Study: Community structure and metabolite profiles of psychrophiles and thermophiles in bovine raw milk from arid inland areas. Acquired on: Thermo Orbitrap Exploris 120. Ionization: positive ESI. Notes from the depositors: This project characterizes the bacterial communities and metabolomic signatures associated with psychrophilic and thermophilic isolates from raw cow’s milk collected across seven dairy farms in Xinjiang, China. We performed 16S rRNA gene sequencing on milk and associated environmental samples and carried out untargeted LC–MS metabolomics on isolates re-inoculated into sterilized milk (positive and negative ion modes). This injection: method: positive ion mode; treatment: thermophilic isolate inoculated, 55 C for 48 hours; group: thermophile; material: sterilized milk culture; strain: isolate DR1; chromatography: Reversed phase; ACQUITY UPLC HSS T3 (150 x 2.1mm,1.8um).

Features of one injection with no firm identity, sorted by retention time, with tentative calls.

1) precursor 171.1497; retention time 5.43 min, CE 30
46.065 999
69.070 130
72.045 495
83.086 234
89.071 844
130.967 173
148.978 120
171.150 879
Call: [M+H]+ of C9H18N2O, probably 3-Cyclohexyl-1,1-dimethylurea, CN(C)C(=O)NC1CCCCC1. Class: Organic carbonic acids and derivatives.
Fragment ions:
  46.065 C2H8N+
  69.070 C5H9+
  72.045 C3H6NO+
  83.086 C6H11+ (*C1CCCCC1)
  89.071 C3H9N2O+
  171.150 precursor
Possible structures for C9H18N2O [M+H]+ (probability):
  3-Cyclohexyl-1,1-dimethylurea, CN(C)C(=O)NC1CCCCC1 89%
  other 11%

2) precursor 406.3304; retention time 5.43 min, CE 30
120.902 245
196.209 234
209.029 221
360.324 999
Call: Tentative composition C23H45NNaO3+.

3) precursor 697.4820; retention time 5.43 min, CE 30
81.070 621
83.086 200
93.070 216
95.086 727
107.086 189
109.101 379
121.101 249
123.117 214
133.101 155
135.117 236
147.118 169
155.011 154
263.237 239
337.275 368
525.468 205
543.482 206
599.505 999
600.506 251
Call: A weak lead: PA 36:4, C39H69O8P, [M+H]+.
Fragment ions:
  81.070 C6H9+
  83.086 C6H11+
  93.070 C7H9+
  95.086 C7H11+
  107.086 C8H11+
  109.101 C8H13+
  121.101 C9H13+
  123.117 C9H15+
  133.101 C10H13+
  135.117 C10H15+
  155.011 C3H8O5P+
  263.237 C18H31O+
  337.275 C21H37O3+
  525.468 C36H61O2+
  599.505 C39H67O4+

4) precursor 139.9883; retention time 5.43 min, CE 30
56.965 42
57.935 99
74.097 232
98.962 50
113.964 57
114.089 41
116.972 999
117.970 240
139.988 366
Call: Likely inorganic or metal-containing ion. This scan alone may not settle the call.

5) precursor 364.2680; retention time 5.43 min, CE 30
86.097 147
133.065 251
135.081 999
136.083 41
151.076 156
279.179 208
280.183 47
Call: Candidate ion formulas, none certain: C22H38NOS+ 0.66. The first would be C22H37NOS as [M+H]+. Assuming C22H38NOS+: peaks explained: 279.179 C17H27OS+, 135.081 C9H11O+, 133.065 C9H9O+, 86.097 C5H12N+. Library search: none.

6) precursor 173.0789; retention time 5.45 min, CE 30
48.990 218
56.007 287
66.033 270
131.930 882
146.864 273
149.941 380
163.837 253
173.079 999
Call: Likely inorganic or metal-containing ion. This scan alone may not settle the call.

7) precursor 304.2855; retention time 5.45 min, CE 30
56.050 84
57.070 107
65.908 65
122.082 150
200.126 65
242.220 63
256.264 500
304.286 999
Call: Tentative composition C17H38NO3+.
Fragment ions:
  56.050 C3H6N+
  57.070 C4H9+
  122.082 C4H12NO3+
  256.264 C16H34NO+
  304.286 precursor
Possible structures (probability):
  N,N-bis(2-hydroxyethyl)tridecan-1-amine oxide, CCCCCCCCCCCCC[N+]([O-])(CCO)CCO as [M+H]+ 12%
  tris(hydroxymethyl)-tetradecylazanium, CCCCCCCCCCCCCC[N+](CO)(CO)CO as [M]+ 4%
  dodecyl-bis(2-hydroxyethyl)-(hydroxymethyl)azanium, CCCCCCCCCCCC[N+](CO)(CCO)CCO as [M]+ 3%
  other 81%

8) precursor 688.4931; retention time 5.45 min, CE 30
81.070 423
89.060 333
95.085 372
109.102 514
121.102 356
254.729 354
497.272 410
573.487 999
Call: The ion is C37H71NO8P+.
Fragment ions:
  81.070 C6H9+
  95.085 C7H11+
  109.102 C8H13+
  121.102 C9H13+

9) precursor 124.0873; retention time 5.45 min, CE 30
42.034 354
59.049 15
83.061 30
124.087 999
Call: Ion C6H10N3+, likely [M+H]+ of C6H9N3; structure open.
Fragment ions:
  42.034 C2H4N+
  83.061 C4H7N2+
  124.087 precursor
Possible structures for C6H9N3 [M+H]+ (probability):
  3,3'-Iminobispropanenitrile, N#CCCNCCC#N 36%
  other 64%

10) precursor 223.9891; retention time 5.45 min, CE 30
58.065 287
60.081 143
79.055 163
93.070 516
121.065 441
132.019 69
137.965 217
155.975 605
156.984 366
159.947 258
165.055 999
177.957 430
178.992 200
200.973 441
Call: No confident formula. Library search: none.

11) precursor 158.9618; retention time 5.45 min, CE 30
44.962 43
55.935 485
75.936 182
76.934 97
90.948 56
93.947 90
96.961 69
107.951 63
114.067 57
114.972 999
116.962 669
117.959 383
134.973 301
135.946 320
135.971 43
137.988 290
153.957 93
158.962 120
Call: Likely inorganic or metal-containing ion.

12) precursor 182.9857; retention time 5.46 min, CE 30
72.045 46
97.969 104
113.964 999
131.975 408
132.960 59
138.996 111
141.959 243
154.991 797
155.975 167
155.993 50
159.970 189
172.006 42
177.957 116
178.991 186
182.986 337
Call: Precursor loses HCN to 155.975, CO to 154.991, CO2 to 138.996. No confident formula. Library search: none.

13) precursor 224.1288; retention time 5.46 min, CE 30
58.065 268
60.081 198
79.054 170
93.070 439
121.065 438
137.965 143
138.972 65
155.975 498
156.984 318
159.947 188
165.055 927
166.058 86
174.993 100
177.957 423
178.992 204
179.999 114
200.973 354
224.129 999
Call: Tentative composition C12H18NO3+. The spectrum may be mixed.
Fragment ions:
  58.065 C3H8N+
  60.081 C3H10N+
  79.054 C6H7+
  93.070 C7H9+
  121.065 C8H9O+
  165.055 C9H9O3+
  224.129 precursor

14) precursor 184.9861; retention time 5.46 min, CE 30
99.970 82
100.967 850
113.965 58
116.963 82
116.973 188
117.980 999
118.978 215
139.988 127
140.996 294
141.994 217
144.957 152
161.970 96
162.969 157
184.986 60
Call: Likely inorganic or metal-containing ion.

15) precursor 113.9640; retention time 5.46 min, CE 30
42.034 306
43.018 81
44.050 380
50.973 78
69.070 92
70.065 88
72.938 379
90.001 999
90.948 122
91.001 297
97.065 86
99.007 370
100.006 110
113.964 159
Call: No confident formula. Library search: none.

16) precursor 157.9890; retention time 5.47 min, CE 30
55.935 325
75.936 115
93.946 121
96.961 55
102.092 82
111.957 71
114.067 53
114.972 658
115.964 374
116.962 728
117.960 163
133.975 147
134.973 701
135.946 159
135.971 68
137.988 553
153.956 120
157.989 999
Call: Likely inorganic or metal-containing ion.

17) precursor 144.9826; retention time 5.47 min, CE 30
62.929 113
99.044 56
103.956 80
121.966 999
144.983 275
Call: Likely inorganic or metal-containing ion.

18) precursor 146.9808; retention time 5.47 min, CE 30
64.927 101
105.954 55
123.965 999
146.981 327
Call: Reads as magnesium adduct ion (MgC2H4N2O2Cl+).

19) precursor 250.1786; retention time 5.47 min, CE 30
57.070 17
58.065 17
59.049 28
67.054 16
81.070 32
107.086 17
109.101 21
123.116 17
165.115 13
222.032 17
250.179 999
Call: Ion C13H25NNaO2+, likely [M+Na]+ of C13H25NO2; structure open. This ion alone may not settle the call.
Fragment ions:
  57.070 C4H9+
  58.065 C3H8N+
  59.049 C3H7O+
  67.054 C5H7+
  81.070 C6H9+
  107.086 C8H11+
  109.101 C8H13+
  123.116 C9H15+
  250.179 precursor

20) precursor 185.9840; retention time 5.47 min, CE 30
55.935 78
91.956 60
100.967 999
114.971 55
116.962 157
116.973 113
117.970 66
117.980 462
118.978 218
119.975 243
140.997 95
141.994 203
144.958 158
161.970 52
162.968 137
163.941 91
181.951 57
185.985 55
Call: Likely inorganic or metal-containing ion.

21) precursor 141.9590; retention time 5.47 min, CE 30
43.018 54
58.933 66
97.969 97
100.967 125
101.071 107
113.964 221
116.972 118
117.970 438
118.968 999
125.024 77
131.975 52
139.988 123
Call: Likely inorganic or metal-containing ion.

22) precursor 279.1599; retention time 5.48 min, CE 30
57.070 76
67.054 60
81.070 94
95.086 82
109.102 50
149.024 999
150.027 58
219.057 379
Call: [M+H]+ of C16H22O4; probably Dibutyl phthalate, CCCCOC(=O)c1ccccc1C(=O)OCCCC or a near isomer. The spectrum may be mixed.
Fragment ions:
  57.070 C4H9+
  67.054 C5H7+
  81.070 C6H9+
  95.086 C7H11+
  109.102 C8H13+
  149.024 C8H5O3+
Possible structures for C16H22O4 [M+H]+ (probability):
  Dibutyl phthalate, CCCCOC(=O)c1ccccc1C(=O)OCCCC 78%
  Diisobutyl phthalate, CC(C)COC(=O)c1ccccc1C(=O)OCC(C)C 6%
  other 16%

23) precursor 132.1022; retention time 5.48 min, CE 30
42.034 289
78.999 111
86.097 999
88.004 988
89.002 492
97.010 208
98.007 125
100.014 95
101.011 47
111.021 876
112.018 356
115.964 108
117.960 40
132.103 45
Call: [M+H]+ of C6H13NO2; a weak lead is Leucine, CC(C)CC(N)C(=O)O or something close to it. Some main peaks are unassigned, so the spectrum may be mixed. The spectrum may be mixed.

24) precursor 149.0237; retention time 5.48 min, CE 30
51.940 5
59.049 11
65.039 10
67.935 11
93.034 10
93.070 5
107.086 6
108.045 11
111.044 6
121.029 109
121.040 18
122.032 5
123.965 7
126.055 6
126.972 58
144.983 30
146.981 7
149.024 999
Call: The ion is C8H5O3+.

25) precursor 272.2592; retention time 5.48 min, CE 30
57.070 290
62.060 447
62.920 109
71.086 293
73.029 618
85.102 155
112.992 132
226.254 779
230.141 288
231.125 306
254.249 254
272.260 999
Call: Ion C16H34NO2+, likely [M+H]+ of C16H33NO2; structure open. The spectrum may be mixed.
Fragment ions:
  57.070 C4H9+
  62.060 C2H8NO+
  71.086 C5H11+
  73.029 C3H5O2+
  85.102 C6H13+
  226.254 C15H32N+
  254.249 C16H32NO+
  272.260 precursor
